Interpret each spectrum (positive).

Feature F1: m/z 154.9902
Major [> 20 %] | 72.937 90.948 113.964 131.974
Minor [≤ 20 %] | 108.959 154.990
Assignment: Reads as inorganic or metal-containing ion. Observed at 357 s.

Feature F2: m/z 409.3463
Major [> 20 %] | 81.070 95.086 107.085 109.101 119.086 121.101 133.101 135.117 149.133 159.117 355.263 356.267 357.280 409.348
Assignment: Ion formula probably C29H45O+. Observed at 358 s.
Fragment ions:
  m/z 81.070 C6H9+
  m/z 95.086 C7H11+
  m/z 107.085 C8H11+
  m/z 109.101 C8H13+
  m/z 119.086 C9H11+
  m/z 121.101 C9H13+
  m/z 133.101 C10H13+
  m/z 135.117 C10H15+
  m/z 149.133 C11H17+
  m/z 159.117 C12H15+
  m/z 409.348 C29H45O+ precursor

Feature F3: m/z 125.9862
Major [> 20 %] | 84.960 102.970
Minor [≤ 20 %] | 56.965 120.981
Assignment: Reads as calcium adduct ion (CaC3H4NO2+). Observed at 352 s.

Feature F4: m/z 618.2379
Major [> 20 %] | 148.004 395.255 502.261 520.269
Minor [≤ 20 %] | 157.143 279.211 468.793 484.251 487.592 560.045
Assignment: Tentatively 3-Sulfocholyltaurine, CC(CCC(=O)NCCS(=O)(=O)O)C1CCC2C3C(O)CC4CC(OS(=O)(=O)O)CCC4(C)C3CC(O)C12C or a related isomer (C26H45NO10S2, [M+Na]+). Likely class: Steroids and steroid derivatives. Observed at 351 s.
Possible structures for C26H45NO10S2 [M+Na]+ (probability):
  3-Sulfocholyltaurine, CC(CCC(=O)NCCS(=O)(=O)O)C1CCC2C3C(O)CC4CC(OS(=O)(=O)O)CCC4(C)C3CC(O)C12C, p=0.14
  CC(CCC(=O)NCCS(=O)(=O)O)C1CCC2C3C(OS(=O)(=O)O)CC4CC(O)CCC4(C)C3CC(O)C12C, p=0.09
  CC(CCC(=O)NCCS(=O)(=O)O)C1CCC2C3C(OS(=O)(=O)O)C(O)C4CC(O)CCC4(C)C3CCC12C, p=0.07
  something else, p=0.70
Fragment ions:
  m/z 520.269 C26H43NNaO6S+ (loss of H2O4S)

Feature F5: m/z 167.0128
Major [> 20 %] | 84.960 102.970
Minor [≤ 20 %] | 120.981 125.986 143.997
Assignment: Reads as inorganic or metal-containing ion. Observed at 352 s.

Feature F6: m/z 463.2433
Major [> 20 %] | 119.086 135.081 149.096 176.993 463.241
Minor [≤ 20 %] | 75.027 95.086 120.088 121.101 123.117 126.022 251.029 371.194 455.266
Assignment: Probably LPG O-14:1, C20H41O8P, as [M+Na]+. Observed at 358 s.
Fragment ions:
  m/z 95.086 C7H11+
  m/z 119.086 C9H11+
  m/z 121.101 C9H13+
  m/z 123.117 C9H15+
  m/z 135.081 C9H11O+
  m/z 149.096 C10H13O+
  m/z 176.993 C3H7NaO5P+
  m/z 251.029 C6H13NaO7P+
  m/z 371.194 C17H33NaO5P+ (loss of C3H8O3)
  m/z 463.241 C20H41NaO8P+ precursor

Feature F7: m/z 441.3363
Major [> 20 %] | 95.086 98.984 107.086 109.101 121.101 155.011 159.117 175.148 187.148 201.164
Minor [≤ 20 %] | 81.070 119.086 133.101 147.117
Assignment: Ion formula C29H45O3+; adduct and structure open. This scan alone may not settle the call. Observed at 358 s.
Fragment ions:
  m/z 81.070 C6H9+
  m/z 95.086 C7H11+
  m/z 107.086 C8H11+
  m/z 109.101 C8H13+
  m/z 119.086 C9H11+
  m/z 121.101 C9H13+
  m/z 133.101 C10H13+
  m/z 147.117 C11H15+
  m/z 159.117 C12H15+
  m/z 175.148 C13H19+
  m/z 187.148 C14H19+
  m/z 201.164 C15H21+

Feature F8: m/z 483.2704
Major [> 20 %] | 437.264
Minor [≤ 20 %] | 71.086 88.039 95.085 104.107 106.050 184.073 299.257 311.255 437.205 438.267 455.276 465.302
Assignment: Ion formula probably C22H44O9P+. This scan alone may not settle the call. Observed at 354 s.

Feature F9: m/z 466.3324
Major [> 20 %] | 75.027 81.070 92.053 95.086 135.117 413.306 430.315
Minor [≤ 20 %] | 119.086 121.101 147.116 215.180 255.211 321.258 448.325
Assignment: Ion C27H48NO3S+, likely [M+H]+ of C27H47NO3S; structure open. Observed at 356 s.
Possible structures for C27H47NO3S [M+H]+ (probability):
  CSCCNC(=O)CCC(C)C1CCC2C3CCC4CC(O)CCC4(C)C3CC(O)C12C, p=0.16
  CSCCNC(=O)CCC(C)C1CCC2C3C(O)CC4CC(O)CCC4(C)C3CCC12C, p=0.11
  CSCCNC(=O)CCC(C)C1CCC2C3CC(O)C4CC(O)CCC4(C)C3CCC12C (in silico), p=0.03
  something else, p=0.70
Fragment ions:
  m/z 75.027 C3H7S+
  m/z 81.070 C6H9+
  m/z 92.053 C3H10NS+
  m/z 95.086 C7H11+
  m/z 119.086 C9H11+
  m/z 121.101 C9H13+
  m/z 135.117 C10H15+
  m/z 147.116 C11H15+
  m/z 215.180 C16H23+
  m/z 255.211 C19H27+
  m/z 321.258 C24H33+
  m/z 430.315 C27H44NOS+ (loss of 2 H2O)
  m/z 448.325 C27H46NO2S+ (loss of H2O)

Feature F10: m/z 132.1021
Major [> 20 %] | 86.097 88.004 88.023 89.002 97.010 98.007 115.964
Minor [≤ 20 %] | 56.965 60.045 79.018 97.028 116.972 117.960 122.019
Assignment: Ion formula C6H14NO2+; adduct and structure open. Some main peaks are unassigned, so the spectrum may be mixed. Observed at 355 s.

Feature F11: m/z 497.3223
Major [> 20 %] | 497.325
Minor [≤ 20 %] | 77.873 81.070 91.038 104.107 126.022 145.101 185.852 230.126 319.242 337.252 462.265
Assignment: Low-mass fragments fit 145.101 C11H13+, 104.107 C5H14NO+, 81.070 C6H9+. Commonly read as 104.107 (choline), though other structures fit. No confident formula. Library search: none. Observed at 349 s.

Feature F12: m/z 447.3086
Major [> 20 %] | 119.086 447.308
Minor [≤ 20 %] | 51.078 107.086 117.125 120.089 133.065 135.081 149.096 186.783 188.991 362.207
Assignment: Low-mass fragments fit 135.081 C9H11O+, 119.086 C9H11+, 107.086 C8H11+. Formula candidates: C27H43O5+ 0.21. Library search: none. Observed at 353 s.

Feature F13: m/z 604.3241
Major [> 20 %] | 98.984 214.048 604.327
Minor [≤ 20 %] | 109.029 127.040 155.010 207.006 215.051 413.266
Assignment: Ion C34H47NNaO7+, likely [M+Na]+ of C34H47NO7; structure open. This scan alone may not settle the call. Observed at 352 s.
Possible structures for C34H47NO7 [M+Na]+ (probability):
  CC(CCC(=O)O)C1CCC2C3C(O)CC4CC(OC(=O)CC5C(=O)Nc6ccccc65)CCC4(C)C3CC(O)C12C (in silico), p=0.14
  something else, p=0.86
Fragment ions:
  m/z 109.029 C6H5O2+
  m/z 214.048 C10H9NNaO3+
  m/z 413.266 C24H38NaO4+
  m/z 604.327 C34H47NNaO7+ precursor

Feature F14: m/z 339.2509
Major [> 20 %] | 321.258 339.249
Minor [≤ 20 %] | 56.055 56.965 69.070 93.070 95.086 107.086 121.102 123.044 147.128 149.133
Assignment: Ion formula probably C18H36NaO4+. Observed at 356 s.

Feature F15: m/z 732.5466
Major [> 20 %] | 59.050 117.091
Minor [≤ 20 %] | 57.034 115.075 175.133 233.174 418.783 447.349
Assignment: [M+NH4]+ of C36H74O13, probably PPG (12), CC(O)COC(C)COC(C)COC(C)COC(C)COC(C)COC(C)COC(C)COC(C)COC(C)COC(C)COC(C)CO. Likely class: Organooxygen compounds. Observed at 354 s.
Possible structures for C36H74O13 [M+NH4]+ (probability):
  PPG (12), CC(O)COC(C)COC(C)COC(C)COC(C)COC(C)COC(C)COC(C)COC(C)COC(C)COC(C)COC(C)CO, p=0.79
  something else, p=0.21
Fragment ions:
  m/z 57.034 C3H5O+
  m/z 59.050 C3H7O+
  m/z 117.091 C6H13O2+
  m/z 175.133 C9H19O3+
